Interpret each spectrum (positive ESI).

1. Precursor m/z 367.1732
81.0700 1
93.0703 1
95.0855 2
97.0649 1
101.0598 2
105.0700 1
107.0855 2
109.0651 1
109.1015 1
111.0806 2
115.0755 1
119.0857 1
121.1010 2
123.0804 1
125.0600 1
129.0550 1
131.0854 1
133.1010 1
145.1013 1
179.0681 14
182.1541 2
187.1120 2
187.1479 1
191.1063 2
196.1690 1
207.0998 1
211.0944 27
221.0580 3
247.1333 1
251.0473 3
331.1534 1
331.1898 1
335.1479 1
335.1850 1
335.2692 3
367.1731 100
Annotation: Low-mass fragments fit 145.1013 C11H13+, 121.1010 C9H13+, 111.0806 C7H11O+, 107.0855 C8H11+, 101.0598 C5H9O2+, 95.0855 C7H11+. Retention time: 528 s.

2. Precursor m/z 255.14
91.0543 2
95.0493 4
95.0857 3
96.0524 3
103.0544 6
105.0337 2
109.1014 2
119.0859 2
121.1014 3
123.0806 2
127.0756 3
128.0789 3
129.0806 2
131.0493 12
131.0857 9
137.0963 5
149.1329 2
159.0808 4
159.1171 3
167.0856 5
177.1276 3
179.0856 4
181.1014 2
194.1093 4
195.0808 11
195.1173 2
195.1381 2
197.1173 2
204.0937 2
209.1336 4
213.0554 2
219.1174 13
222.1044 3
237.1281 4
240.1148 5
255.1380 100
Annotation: Low-mass fragments fit 159.1171 C12H15+, 149.1329 C11H17+, 137.0963 C9H13O+, 131.0857 C10H11+, 127.0756 C7H11O2+, 123.0806 C8H11O+, 121.1014 C9H13+, 119.0859 C9H11+, 109.1014 C8H13+, 103.0544 C8H7+, 95.0857 C7H11+, 95.0493 C6H7O+, 91.0543 C7H7+. Retention time: 528 s.

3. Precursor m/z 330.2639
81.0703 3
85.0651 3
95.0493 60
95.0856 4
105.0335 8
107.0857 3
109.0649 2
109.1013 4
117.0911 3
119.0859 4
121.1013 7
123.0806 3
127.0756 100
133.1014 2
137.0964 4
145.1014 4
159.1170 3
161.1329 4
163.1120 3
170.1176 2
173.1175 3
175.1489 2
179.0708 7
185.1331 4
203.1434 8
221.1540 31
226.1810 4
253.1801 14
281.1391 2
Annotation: Low-mass fragments fit 127.0756 C7H11O2+, 121.1013 C9H13+, 95.0493 C6H7O+. Retention time: 529 s.

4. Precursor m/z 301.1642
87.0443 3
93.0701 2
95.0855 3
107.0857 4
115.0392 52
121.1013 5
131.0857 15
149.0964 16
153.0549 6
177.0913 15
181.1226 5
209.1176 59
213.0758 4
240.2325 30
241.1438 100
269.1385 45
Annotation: Low-mass fragments fit 153.0549 C8H9O3+, 149.0964 C10H13O+, 131.0857 C10H11+, 121.1013 C9H13+, 115.0392 C5H7O3+. Retention time: 530 s.

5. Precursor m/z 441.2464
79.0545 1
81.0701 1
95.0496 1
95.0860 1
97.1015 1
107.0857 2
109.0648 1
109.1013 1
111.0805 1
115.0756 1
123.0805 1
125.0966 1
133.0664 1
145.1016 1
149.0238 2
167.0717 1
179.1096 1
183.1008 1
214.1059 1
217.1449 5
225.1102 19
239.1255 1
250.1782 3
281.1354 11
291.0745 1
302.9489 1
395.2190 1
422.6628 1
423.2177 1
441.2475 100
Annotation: Low-mass fragments fit 145.1016 C11H13+, 125.0966 C8H13O+, 115.0756 C6H11O2+, 109.1013 C8H13+, 109.0648 C7H9O+, 107.0857 C8H11+, 97.1015 C7H13+, 95.0860 C7H11+, 81.0701 C6H9+, 79.0545 C6H7+. Retention time: 531 s.

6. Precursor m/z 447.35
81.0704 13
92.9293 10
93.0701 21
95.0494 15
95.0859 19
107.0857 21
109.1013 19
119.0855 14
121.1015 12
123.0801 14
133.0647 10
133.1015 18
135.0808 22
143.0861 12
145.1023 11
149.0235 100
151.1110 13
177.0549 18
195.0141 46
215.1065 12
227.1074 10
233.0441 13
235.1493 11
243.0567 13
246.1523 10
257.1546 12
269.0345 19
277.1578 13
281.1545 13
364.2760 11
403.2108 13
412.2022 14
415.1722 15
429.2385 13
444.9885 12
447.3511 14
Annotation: Low-mass fragments fit 143.0861 C11H11+, 135.0808 C9H11O+, 133.1015 C10H13+, 121.1015 C9H13+, 119.0855 C9H11+, 109.1013 C8H13+, 107.0857 C8H11+, 95.0859 C7H11+, 95.0494 C6H7O+, 93.0701 C7H9+, 81.0704 C6H9+. Retention time: 533 s.

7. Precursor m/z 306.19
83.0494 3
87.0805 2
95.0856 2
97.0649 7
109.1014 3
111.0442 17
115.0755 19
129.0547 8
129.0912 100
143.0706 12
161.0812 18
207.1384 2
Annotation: Low-mass fragments fit 161.0812 C7H13O4+, 143.0706 C7H11O3+, 129.0912 C7H13O2+, 129.0547 C6H9O3+, 115.0755 C6H11O2+, 97.0649 C6H9O+. Retention time: 537 s.

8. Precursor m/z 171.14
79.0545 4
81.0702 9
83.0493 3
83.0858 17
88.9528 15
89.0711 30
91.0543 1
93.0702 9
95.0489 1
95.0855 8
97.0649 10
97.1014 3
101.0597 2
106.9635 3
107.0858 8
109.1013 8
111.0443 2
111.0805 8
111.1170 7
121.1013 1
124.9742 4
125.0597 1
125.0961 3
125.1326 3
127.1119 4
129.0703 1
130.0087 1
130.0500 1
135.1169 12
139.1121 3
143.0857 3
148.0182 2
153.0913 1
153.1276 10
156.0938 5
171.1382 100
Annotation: Low-mass fragments fit 153.1276 C10H17O+, 139.1121 C9H15O+, 127.1119 C8H15O+, 125.1326 C9H17+, 111.1170 C8H15+, 111.0805 C7H11O+, 109.1013 C8H13+, 97.1014 C7H13+, 97.0649 C6H9O+, 83.0858 C6H11+, 83.0493 C5H7O+, 81.0702 C6H9+. Retention time: 537 s.

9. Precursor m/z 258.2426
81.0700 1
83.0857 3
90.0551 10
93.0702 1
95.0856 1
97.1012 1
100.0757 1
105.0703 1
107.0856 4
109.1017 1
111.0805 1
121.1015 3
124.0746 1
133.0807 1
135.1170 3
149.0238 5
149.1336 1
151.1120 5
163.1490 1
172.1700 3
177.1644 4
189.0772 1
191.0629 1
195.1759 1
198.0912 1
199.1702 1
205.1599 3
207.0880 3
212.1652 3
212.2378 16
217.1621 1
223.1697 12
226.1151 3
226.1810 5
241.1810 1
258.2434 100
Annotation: Low-mass fragments fit 172.1700 C10H22NO+, 100.0757 C5H10NO+, 97.1012 C7H13+, 90.0551 C3H8NO2+, 83.0857 C6H11+. Retention time: 538 s.

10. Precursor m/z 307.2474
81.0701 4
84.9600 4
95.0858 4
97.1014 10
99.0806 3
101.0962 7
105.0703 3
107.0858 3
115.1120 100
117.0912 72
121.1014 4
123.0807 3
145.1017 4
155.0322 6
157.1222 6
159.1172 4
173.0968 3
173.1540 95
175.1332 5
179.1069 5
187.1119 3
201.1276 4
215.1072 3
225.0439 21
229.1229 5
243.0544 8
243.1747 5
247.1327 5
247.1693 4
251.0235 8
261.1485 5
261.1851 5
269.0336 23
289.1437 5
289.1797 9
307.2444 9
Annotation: Low-mass fragments fit 173.1540 C10H21O2+, 117.0912 C6H13O2+, 115.1120 C7H15O+, 101.0962 C6H13O+, 97.1014 C7H13+. Retention time: 540 s.

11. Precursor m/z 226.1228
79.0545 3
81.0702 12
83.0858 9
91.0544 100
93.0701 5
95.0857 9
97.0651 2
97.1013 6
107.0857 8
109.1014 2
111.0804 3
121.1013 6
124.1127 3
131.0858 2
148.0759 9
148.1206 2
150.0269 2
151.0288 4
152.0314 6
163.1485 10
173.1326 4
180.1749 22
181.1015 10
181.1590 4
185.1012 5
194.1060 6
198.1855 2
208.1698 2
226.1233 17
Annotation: Low-mass fragments fit 163.1485 C12H19+, 107.0857 C8H11+, 91.0544 C7H7+, 81.0702 C6H9+. Retention time: 540 s.

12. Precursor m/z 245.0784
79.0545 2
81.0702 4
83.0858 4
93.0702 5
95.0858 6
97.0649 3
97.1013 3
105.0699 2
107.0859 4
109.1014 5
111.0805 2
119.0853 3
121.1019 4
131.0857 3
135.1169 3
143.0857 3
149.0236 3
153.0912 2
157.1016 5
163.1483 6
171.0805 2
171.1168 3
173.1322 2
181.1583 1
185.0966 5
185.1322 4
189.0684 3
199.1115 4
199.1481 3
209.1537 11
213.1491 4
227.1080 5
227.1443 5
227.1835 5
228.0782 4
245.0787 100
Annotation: Low-mass fragments fit 143.0857 C11H11+, 131.0857 C10H11+, 121.1019 C9H13+, 119.0853 C9H11+, 111.0805 C7H11O+, 109.1014 C8H13+, 107.0859 C8H11+, 105.0699 C8H9+, 97.0649 C6H9O+, 95.0858 C7H11+, 93.0702 C7H9+, 83.0858 C6H11+, 81.0702 C6H9+, 79.0545 C6H7+. Retention time: 541 s.

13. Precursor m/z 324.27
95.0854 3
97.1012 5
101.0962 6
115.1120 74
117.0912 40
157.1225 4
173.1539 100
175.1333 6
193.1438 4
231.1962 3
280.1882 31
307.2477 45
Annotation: Low-mass fragments fit 117.0912 C6H13O2+, 115.1120 C7H15O+, 101.0962 C6H13O+. Retention time: 543 s.

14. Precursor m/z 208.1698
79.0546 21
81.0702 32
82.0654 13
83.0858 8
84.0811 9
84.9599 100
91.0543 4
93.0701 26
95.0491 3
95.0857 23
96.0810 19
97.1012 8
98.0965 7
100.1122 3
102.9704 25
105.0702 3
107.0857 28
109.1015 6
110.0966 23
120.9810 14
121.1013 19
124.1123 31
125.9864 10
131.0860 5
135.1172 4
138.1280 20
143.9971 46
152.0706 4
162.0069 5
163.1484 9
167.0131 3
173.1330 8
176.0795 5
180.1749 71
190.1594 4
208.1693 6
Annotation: Low-mass fragments fit 163.1484 C12H19+, 138.1280 C9H16N+, 124.1123 C8H14N+, 121.1013 C9H13+, 110.0966 C7H12N+, 109.1015 C8H13+, 107.0857 C8H11+, 98.0965 C6H12N+, 97.1012 C7H13+, 96.0810 C6H10N+, 95.0857 C7H11+, 93.0701 C7H9+, 84.0811 C5H10N+, 83.0858 C6H11+, 82.0654 C5H8N+, 81.0702 C6H9+, 79.0546 C6H7+. Retention time: 544 s.

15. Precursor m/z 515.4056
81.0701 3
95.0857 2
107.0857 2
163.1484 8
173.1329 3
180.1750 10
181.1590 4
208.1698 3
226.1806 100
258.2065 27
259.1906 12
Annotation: Low-mass fragments fit 163.1484 C12H19+. Retention time: 544 s.

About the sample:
Source given for the study: environmental samples
Mass spectrometer: Q Exactive
Preparation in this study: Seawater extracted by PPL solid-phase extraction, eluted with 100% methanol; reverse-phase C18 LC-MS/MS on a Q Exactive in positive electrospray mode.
Latitude and longitude as deposited: 34.85 N, 121.40 W
Method: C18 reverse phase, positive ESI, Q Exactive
Title: Marine Environmental Metabolomics CCE 2017
